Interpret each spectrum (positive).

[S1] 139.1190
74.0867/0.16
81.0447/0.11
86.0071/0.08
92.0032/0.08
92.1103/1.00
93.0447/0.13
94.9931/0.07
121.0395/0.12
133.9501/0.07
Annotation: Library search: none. Formula: undetermined. tR 16.7 min. CE 53.

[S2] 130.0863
59.4031/0.05
64.2672/0.05
69.0703/0.06 <C5H9+>
86.0964/1.00 <C5H12N+>
110.2618/0.05
121.5887/0.05
Annotation: Composition C6H12NO2+; not identified further. tR 30.6 min. CE 53.

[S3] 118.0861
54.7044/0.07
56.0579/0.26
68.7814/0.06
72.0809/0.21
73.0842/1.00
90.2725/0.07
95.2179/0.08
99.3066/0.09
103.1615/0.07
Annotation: Composition C5H12NO2+; not identified further. Much of the strong signal is not assigned to this ion. tR 14.7 min. CE 53.

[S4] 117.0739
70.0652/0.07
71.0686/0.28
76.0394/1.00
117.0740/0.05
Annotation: Ion C5H10NO2+, likely [M+H]+ of C5H9NO2; structure open. What was isolated is the M+1 isotope of that ion. tR 13.1 min. CE 53.

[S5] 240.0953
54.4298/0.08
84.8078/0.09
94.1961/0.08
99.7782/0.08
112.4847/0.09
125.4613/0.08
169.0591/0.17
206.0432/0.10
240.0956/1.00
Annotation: Composition C8H15N3NaO4+; not identified further. This ion alone may not settle the call. tR 13.0 min. CE 53.

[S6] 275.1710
56.0499/0.22 <C3H6N+>
83.0604/0.34 <C4H7N2+>
84.0445/0.52 <C4H6NO+>
84.0809/1.00 <C5H10N+>
107.9668/0.12
129.1022/0.17 <C6H13N2O+>
150.9729/0.09
233.0339/0.08
257.1605/0.22 <C11H21N4O3+>
258.1442/0.29 <C11H20N3O4+>
275.1705/0.24 <precursor>
Annotation: Tentatively Gln-Lys, NCCCCC(NC(=O)C(N)CCC(N)=O)C(=O)O or a related isomer (C11H22N4O4, [M+H]+). tR 18.8 min. CE 53.
Possible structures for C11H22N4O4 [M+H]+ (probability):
- 0.67 Gln-Lys, NCCCCC(NC(=O)C(N)CCC(N)=O)C(=O)O
- 0.33 other

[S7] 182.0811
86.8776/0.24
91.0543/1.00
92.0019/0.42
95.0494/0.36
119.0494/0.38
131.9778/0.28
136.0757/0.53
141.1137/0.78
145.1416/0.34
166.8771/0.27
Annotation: Composition C9H12NO3+; not identified further. A better scan would help confirm this. Much of the strong signal is not assigned to this ion. tR 22.9 min. CE 53.

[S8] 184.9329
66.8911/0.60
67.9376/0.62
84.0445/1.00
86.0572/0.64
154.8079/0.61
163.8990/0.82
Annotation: Likely inorganic or metal-containing ion. tR 29.6 min. CE 53.

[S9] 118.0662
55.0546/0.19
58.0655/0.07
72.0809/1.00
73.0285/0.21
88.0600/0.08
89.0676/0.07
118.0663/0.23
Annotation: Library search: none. Formula: undetermined. The spectrum may be mixed. tR 19.2 min. CE 53.

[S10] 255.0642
56.0498/0.23 <C3H6N+>
84.0445/1.00 <C4H6NO+>
85.0287/0.05 <C4H5O2+>
108.0113/0.10 <C2H6NO2S+>
126.0220/0.62 <C2H8NO3S+>
130.0499/0.32 <C5H8NO3+ from *C(=O)CCC(N)C(=O)O>
134.9124/0.05
164.0373/0.15 <C5H10NO3S+>
177.1004/0.05
192.0331/0.37 <C6H10NO4S+>
238.0378/0.30 <C7H12NO6S+>
255.0642/0.57 <precursor>
Annotation: [M+H]+ of C7H14N2O6S, probably Glutaurine, NC(CCC(=O)NCCS(=O)(=O)O)C(=O)O. tR 13.1 min. CE 53.
Possible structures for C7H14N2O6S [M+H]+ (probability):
- 0.77 Glutaurine, NC(CCC(=O)NCCS(=O)(=O)O)C(=O)O
- 0.05 5-amino-5-oxo-2-(2-sulfoethylamino)pentanoic acid, NC(=O)CCC(NCCS(=O)(=O)O)C(=O)O
- 0.18 other

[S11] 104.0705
58.0655/1.00 <C3H8N+>
60.0811/0.29 <C3H10N+>
104.0706/0.16 <precursor>
Annotation: Ion C4H10NO2+, likely [M+H]+ of C4H9NO2; structure open. The spectrum may be mixed. tR 31.4 min. CE 53.
Possible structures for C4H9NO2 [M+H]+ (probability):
- 0.27 Dimethylglycine, CN(C)CC(=O)O
- 0.06 N-Ethylglycine, CCNCC(=O)O
- 0.04 2-aminobutyric acid, CCC(N)C(=O)O
- 0.63 other

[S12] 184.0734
54.9288/0.13
65.0654/0.14
71.0731/0.18
86.0967/0.80 <C5H12N+>
98.9843/0.64 <H4O4P+>
104.0962/0.17
125.0000/0.50 <C2H6O4P+>
184.0737/1.00 <precursor>
Annotation: Tentatively Phosphocholine, C[N+](C)(C)CCOP(=O)([O-])O or a related isomer (C5H15NO4P, [M]+). tR 23.6 min. CE 53.
Possible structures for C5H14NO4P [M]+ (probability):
- 0.47 Phosphocholine, C[N+](C)(C)CCOP(=O)([O-])O
- 0.53 other

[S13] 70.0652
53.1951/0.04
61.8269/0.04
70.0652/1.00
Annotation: Composition C4H8N+; not identified further. Possibly formed in the source. tR 12.5 min. CE 53.

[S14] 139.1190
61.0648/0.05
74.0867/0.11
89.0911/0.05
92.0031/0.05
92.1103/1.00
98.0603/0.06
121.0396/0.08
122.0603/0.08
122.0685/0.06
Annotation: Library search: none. Formula: undetermined. tR 12.6 min. CE 53.

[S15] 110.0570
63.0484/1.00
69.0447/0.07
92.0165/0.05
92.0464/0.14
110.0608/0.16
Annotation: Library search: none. Formula: undetermined. Mass differences fit H2O to 92.0464. Fragments with one fitting formula: 69.0447 C3H5N2+. tR 12.0 min. CE 53.

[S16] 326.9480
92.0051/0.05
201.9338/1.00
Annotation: Likely inorganic or metal-containing ion. tR 11.0 min. CE 53.

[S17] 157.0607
70.0653/1.00 <C4H8N+>
82.0526/0.19
83.0604/0.11 <C4H7N2+ from *Cc1c[nH]cn1>
111.0554/0.30 <C5H7N2O+>
116.0707/0.42
157.0605/0.09 <precursor>
Annotation: [M+H]+ of C6H8N2O3, probably O=C(O)C(O)Cc1c[nH]cn1. Class: Azoles. tR 15.0 min. CE 53.
Possible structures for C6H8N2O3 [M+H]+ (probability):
- 0.79 O=C(O)C(O)Cc1c[nH]cn1
- 0.21 other

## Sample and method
Species: Mus musculus
MS platform: Thermo Q Exactive Orbitrap
Treatment: intracerebroventricular leptin
Dose: 3 µg per mouse
Time: 4 h after injection
Material: duodenum intestinal content
Sample: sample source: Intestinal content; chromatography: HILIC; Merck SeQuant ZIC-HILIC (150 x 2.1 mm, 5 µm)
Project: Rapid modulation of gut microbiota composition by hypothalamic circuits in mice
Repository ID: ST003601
